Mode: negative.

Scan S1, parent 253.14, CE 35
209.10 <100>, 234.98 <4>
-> Ion formula C14H21O4-; adduct and structure open. A better scan would help confirm this. Retention time: 71.3 min.

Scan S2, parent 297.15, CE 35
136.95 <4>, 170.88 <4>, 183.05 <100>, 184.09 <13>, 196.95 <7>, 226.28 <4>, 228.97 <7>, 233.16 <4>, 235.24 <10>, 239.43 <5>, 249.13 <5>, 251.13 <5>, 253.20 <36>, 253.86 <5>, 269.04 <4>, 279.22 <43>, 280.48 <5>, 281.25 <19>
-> Tentative composition C16H25O3S-. This spectrum alone may not be enough to confirm it. Retention time: 64.9 min.

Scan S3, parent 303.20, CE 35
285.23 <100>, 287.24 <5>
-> Tentative composition C16H31O3S-. A better scan would help confirm this. Retention time: 68.1 min.

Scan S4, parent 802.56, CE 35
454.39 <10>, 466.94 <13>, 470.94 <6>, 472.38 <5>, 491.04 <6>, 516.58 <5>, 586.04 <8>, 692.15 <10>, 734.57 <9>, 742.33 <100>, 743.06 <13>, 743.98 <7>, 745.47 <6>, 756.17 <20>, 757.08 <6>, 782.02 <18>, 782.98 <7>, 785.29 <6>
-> Tentative composition C43H81NO10P-. This spectrum alone may not be enough to confirm it. Retention time: 69.2 min.

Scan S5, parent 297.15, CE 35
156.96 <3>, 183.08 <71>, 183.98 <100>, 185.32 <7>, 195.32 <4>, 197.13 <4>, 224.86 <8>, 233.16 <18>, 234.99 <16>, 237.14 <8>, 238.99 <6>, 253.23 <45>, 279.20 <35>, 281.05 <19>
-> Tentative composition C16H25O3S-. This spectrum alone may not be enough to confirm it. Retention time: 71.6 min.

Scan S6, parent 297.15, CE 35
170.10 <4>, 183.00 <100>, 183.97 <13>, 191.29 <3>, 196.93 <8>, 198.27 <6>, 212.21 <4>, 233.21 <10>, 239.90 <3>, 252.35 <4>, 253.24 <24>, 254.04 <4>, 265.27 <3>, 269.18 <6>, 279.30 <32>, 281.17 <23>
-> Tentative composition C16H25O3S-. This spectrum alone may not be enough to confirm it. Retention time: 66.5 min.

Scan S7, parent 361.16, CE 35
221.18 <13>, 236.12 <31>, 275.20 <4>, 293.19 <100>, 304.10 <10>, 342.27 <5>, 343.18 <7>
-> Tentative composition C18H26NaO6-. This ion alone may not settle the call. Retention time: 74.0 min.

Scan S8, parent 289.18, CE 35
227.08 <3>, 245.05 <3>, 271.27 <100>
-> Tentative composition C15H29O3S-. A better scan would help confirm this. Retention time: 58.5 min.

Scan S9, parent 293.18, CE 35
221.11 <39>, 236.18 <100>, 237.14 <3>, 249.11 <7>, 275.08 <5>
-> Tentative composition C17H25O4-. A better scan would help confirm this. Retention time: 75.3 min.

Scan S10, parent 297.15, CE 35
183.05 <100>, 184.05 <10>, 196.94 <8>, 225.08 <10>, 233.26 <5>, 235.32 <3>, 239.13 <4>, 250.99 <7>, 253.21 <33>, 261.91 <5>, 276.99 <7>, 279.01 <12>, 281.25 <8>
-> Tentative composition C16H25O3S-. This spectrum alone may not be enough to confirm it. Retention time: 65.5 min.

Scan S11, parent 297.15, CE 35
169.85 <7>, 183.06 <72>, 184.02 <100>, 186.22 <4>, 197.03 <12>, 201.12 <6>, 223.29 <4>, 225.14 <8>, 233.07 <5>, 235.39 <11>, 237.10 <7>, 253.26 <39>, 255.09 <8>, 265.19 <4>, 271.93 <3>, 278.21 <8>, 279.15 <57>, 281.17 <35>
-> Tentative composition C16H25O3S-. This spectrum alone may not be enough to confirm it. Retention time: 72.2 min.

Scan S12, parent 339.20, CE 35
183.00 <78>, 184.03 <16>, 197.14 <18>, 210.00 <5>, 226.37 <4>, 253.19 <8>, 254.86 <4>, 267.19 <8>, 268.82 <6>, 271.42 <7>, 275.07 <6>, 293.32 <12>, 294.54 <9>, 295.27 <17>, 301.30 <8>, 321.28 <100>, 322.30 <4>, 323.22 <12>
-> Tentative composition C19H31O3S-. This spectrum alone may not be enough to confirm it. Retention time: 69.0 min.

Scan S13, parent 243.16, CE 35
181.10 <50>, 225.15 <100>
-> Tentative composition C13H23O4-. A better scan would help confirm this. Retention time: 69.9 min.

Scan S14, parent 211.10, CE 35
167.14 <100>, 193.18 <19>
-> Tentative composition C11H15O4-. A better scan would help confirm this. Retention time: 61.1 min.

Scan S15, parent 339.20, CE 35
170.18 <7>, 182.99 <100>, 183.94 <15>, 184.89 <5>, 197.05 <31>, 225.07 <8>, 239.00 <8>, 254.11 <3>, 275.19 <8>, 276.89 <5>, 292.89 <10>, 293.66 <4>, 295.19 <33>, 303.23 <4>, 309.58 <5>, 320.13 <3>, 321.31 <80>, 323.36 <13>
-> Tentative composition C19H31O3S-. This spectrum alone may not be enough to confirm it. Retention time: 69.8 min.

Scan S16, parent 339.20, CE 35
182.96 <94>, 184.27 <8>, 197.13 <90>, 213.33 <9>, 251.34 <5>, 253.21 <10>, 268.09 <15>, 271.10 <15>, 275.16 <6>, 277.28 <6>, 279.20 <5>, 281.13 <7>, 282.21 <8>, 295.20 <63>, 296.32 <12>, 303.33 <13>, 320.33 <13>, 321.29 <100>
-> Tentative composition C19H31O3S-. This spectrum alone may not be enough to confirm it. Retention time: 64.8 min.

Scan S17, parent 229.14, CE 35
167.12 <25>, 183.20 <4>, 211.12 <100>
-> Tentative composition C12H21O4-. A better scan would help confirm this. Retention time: 65.5 min.

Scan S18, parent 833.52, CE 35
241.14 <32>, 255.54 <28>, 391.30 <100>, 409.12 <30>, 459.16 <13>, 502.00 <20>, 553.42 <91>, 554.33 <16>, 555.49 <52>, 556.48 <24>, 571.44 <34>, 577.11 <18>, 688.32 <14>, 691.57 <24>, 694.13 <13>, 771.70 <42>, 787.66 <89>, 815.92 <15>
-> Tentative composition C43H78O13P-. This spectrum alone may not be enough to confirm it. Retention time: 72.2 min.

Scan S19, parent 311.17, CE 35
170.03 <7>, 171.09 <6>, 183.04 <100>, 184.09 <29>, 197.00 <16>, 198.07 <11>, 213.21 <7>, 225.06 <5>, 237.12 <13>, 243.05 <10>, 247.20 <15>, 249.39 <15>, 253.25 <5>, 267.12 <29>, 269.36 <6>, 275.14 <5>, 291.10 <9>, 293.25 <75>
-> Tentative composition C17H27O3S-. This spectrum alone may not be enough to confirm it. Retention time: 75.8 min.

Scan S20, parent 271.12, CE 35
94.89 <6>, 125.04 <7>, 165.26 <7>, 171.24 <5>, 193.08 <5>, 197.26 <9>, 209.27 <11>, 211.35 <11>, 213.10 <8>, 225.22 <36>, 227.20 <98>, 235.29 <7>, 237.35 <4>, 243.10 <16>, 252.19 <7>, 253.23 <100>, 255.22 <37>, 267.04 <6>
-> Tentative composition C13H19O6-. This spectrum alone may not be enough to confirm it. Retention time: 63.3 min.

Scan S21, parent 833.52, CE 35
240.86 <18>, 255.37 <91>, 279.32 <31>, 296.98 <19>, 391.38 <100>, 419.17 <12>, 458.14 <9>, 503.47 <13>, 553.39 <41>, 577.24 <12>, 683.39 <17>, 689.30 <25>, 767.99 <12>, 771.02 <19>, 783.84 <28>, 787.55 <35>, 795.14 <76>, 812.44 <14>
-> Tentative composition C43H78O13P-. This spectrum alone may not be enough to confirm it. Retention time: 69.5 min.

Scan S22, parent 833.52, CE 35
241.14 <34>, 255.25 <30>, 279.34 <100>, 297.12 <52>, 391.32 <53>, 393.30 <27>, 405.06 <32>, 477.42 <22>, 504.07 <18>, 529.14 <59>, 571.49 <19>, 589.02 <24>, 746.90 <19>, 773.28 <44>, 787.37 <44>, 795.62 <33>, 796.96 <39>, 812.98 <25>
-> Tentative composition C43H78O13P-. This spectrum alone may not be enough to confirm it. Retention time: 70.7 min.

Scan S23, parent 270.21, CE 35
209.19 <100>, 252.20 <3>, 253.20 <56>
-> Tentative composition C15H28NO3-. A better scan would help confirm this. Retention time: 71.4 min.

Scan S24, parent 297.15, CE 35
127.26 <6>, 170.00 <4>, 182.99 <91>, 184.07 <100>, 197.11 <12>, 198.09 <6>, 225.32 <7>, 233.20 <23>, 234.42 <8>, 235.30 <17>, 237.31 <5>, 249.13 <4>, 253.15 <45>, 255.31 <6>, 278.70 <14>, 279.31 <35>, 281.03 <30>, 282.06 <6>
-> Tentative composition C16H25O3S-. This spectrum alone may not be enough to confirm it. Retention time: 70.7 min.

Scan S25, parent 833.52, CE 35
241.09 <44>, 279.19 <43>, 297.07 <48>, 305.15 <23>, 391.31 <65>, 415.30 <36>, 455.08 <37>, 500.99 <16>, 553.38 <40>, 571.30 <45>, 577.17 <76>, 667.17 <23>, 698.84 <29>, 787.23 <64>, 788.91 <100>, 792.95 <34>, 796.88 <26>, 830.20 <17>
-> Tentative composition C43H78O13P-. This spectrum alone may not be enough to confirm it. Retention time: 75.7 min.

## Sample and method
Mass spectrometer: LTQ-FT (Thermo Fisher Scientific)
This injection: a blank or control run
Dataset: LC-MS analysis of parsley
